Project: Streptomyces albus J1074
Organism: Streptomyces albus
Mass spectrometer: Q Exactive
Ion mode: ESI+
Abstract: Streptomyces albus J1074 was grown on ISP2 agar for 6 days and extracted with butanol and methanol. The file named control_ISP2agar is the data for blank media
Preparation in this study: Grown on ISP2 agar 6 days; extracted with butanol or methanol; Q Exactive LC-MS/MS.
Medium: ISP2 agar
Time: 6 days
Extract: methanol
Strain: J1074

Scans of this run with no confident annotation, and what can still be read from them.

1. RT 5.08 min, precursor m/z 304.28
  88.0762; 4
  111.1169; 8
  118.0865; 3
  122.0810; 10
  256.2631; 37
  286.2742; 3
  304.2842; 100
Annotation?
By mass alone: 88.0762 C4H10NO+. Formula: undetermined. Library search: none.

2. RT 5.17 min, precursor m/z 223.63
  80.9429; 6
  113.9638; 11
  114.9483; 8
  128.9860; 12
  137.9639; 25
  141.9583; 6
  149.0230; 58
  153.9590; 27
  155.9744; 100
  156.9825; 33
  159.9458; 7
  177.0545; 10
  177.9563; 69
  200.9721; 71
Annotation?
Likely inorganic or metal-containing ion.

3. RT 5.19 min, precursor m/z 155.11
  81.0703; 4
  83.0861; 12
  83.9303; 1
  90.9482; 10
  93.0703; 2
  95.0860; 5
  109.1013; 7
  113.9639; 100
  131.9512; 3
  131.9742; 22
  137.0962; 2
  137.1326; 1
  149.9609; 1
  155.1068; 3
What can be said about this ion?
Formula: undetermined. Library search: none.

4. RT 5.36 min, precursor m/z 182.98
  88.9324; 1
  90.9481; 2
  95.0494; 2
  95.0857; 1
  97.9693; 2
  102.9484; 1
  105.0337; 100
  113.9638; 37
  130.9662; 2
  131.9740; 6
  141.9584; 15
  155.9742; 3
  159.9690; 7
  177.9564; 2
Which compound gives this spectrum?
Likely inorganic or metal-containing ion.

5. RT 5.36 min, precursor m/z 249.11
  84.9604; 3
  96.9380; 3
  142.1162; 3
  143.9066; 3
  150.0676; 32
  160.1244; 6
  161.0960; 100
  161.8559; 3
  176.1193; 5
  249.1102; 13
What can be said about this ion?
Formula: undetermined. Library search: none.

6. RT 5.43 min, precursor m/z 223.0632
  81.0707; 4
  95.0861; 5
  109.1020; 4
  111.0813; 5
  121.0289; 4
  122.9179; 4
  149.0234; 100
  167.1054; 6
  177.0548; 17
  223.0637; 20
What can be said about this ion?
Likely calcium adduct ion: CaC10H15O3+.

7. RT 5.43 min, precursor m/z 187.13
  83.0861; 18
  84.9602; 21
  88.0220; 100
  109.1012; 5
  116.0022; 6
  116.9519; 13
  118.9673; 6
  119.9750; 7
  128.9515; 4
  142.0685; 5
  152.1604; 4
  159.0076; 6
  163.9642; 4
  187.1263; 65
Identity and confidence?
Formula: undetermined. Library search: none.

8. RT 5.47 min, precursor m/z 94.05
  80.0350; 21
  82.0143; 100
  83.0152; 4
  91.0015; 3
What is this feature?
Likely magnesium adduct ion: MgC4H8N+.

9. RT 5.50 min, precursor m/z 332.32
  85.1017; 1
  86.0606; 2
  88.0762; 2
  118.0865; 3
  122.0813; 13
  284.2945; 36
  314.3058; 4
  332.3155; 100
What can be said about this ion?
By mass alone: 122.0813 C4H12NO3+, 118.0865 C5H12NO2+, 88.0762 C4H10NO+. Formula: undetermined. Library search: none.

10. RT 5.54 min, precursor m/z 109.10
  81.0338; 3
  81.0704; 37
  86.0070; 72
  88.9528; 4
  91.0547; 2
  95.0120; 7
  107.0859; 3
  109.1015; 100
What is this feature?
By mass alone: 81.0704 C6H9+. Formula: undetermined. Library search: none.

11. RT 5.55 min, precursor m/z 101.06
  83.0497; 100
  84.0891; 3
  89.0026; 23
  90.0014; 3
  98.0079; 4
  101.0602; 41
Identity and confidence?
By mass alone: 83.0497 C5H7O+. Formula: undetermined. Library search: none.

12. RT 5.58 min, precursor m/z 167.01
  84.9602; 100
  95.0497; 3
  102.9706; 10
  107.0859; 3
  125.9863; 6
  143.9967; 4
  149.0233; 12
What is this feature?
Likely inorganic or metal-containing ion.

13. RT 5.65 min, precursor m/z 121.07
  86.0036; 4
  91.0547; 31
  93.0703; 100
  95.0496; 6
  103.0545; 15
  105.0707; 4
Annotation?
Formula: undetermined. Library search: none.

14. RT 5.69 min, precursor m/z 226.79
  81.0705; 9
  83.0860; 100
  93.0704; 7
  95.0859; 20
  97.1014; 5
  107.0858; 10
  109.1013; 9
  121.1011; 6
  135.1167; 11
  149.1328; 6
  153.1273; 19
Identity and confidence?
Formula: undetermined. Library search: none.

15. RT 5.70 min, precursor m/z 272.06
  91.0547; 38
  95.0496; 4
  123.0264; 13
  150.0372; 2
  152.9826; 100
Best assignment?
By mass alone: 91.0547 C7H7+. Often a marker: 91.0547 (benzyl or tropylium); isomers are possible. Formula: undetermined. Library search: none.

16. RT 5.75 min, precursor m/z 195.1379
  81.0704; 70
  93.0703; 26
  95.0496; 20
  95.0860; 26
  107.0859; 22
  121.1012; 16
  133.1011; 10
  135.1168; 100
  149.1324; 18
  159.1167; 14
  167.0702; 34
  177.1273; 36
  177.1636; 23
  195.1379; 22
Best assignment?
By mass alone: 149.1324 C11H17+, 135.1168 C10H15+, 133.1011 C10H13+, 121.1012 C9H13+, 107.0859 C8H11+, 95.0860 C7H11+, 95.0496 C6H7O+, 93.0703 C7H9+, 81.0704 C6H9+. Formula: undetermined. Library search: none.

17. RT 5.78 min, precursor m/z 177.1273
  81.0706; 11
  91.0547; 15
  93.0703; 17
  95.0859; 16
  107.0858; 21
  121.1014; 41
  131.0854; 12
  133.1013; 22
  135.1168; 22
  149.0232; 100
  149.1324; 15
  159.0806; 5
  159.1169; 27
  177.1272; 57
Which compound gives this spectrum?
By mass alone: 159.1169 C12H15+, 149.1324 C11H17+, 135.1168 C10H15+, 133.1013 C10H13+, 131.0854 C10H11+, 121.1014 C9H13+, 107.0858 C8H11+, 95.0859 C7H11+, 93.0703 C7H9+, 91.0547 C7H7+, 81.0706 C6H9+. Often a marker: 91.0547 (benzyl or tropylium); isomers are possible. Formula: undetermined. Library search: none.

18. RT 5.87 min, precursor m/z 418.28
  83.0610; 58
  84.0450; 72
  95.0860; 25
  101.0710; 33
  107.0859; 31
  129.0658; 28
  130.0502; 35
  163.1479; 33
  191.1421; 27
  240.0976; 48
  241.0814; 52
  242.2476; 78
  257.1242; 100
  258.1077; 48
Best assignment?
By mass alone: 163.1479 C12H19+, 130.0502 C5H8NO3+, 129.0658 C5H9N2O2+, 107.0859 C8H11+, 101.0710 C4H9N2O+, 95.0860 C7H11+, 84.0450 C4H6NO+, 83.0610 C4H7N2+. Often a marker: 84.0450 (glutamate or glutamine fragment); isomers are possible. Formula: undetermined. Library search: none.

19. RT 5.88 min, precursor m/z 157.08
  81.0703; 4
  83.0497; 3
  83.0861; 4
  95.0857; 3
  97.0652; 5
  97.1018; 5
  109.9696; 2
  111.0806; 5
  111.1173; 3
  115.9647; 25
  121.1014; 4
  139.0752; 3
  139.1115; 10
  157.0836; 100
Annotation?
By mass alone: 121.1014 C9H13+, 97.1018 C7H13+, 95.0857 C7H11+, 83.0861 C6H11+, 81.0703 C6H9+. Formula: undetermined. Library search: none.

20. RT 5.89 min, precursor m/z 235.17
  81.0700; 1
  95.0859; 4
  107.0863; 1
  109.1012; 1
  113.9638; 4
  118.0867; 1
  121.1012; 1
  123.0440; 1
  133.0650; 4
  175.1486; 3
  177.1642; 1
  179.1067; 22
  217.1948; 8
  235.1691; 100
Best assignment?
By mass alone: 121.1012 C9H13+, 109.1012 C8H13+, 95.0859 C7H11+. Formula: undetermined. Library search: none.

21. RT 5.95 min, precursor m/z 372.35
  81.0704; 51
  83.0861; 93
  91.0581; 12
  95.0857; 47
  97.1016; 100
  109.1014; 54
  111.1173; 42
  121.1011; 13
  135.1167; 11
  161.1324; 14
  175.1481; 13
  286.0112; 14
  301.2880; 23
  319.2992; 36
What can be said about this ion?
By mass alone: 161.1324 C12H17+, 135.1167 C10H15+, 121.1011 C9H13+, 111.1173 C8H15+, 109.1014 C8H13+, 97.1016 C7H13+, 95.0857 C7H11+, 83.0861 C6H11+, 81.0704 C6H9+. Formula: undetermined. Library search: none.

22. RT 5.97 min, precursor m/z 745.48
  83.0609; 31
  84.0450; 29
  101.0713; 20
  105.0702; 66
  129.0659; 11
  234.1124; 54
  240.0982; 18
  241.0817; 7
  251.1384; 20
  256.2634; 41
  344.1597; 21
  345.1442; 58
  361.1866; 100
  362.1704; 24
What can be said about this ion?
By mass alone: 129.0659 C5H9N2O2+, 105.0702 C8H9+, 101.0713 C4H9N2O+, 84.0450 C4H6NO+, 83.0609 C4H7N2+. Often a marker: 84.0450 (glutamate or glutamine fragment); isomers are possible. Formula: undetermined. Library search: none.

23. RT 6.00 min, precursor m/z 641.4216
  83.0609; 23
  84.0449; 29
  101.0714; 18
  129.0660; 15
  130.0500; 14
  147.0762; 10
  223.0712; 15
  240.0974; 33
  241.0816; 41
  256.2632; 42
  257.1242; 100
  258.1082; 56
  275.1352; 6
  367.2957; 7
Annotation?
By mass alone: 147.0762 C5H11N2O3+, 130.0500 C5H8NO3+, 129.0660 C5H9N2O2+, 101.0714 C4H9N2O+, 84.0449 C4H6NO+, 83.0609 C4H7N2+. Often a marker: 84.0449 (glutamate or glutamine fragment); isomers are possible. Formula: undetermined. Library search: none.

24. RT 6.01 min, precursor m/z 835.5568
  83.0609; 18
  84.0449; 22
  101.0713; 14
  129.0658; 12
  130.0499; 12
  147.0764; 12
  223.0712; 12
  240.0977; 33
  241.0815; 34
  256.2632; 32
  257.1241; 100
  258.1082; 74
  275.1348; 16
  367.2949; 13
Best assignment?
By mass alone: 147.0764 C5H11N2O3+, 130.0499 C5H8NO3+, 129.0658 C5H9N2O2+, 101.0713 C4H9N2O+, 84.0449 C4H6NO+, 83.0609 C4H7N2+. Often a marker: 84.0449 (glutamate or glutamine fragment); isomers are possible. Formula: undetermined. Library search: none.

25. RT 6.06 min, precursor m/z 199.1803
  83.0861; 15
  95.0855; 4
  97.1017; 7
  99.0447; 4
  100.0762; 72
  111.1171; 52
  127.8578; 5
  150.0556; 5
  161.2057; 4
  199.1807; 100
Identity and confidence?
By mass alone: 111.1171 C8H15+, 100.0762 C5H10NO+, 97.1017 C7H13+, 95.0855 C7H11+, 83.0861 C6H11+. Formula: undetermined. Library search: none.

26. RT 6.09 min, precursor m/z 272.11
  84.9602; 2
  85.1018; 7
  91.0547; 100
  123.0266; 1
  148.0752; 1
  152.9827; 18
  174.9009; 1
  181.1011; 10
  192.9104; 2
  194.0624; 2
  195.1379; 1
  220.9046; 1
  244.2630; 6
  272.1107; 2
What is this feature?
By mass alone: 91.0547 C7H7+, 85.1018 C6H13+. Often a marker: 91.0547 (benzyl or tropylium); isomers are possible. Formula: undetermined. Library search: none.

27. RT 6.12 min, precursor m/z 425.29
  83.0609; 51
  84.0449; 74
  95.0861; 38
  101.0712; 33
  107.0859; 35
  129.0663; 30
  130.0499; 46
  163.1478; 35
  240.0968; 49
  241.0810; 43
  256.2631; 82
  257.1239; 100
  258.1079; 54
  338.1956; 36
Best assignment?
By mass alone: 163.1478 C12H19+, 130.0499 C5H8NO3+, 107.0859 C8H11+, 101.0712 C4H9N2O+, 95.0861 C7H11+, 84.0449 C4H6NO+, 83.0609 C4H7N2+. Often a marker: 84.0449 (glutamate or glutamine fragment); isomers are possible. Formula: undetermined. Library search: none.

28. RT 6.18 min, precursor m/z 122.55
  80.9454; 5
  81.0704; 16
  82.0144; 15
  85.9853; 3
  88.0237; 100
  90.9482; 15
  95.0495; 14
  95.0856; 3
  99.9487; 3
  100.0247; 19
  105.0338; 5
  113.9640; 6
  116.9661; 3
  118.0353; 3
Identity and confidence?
Formula: undetermined. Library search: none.

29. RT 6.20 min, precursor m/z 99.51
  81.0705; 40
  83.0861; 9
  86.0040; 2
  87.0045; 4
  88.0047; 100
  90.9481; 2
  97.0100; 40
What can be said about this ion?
Formula: undetermined. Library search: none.
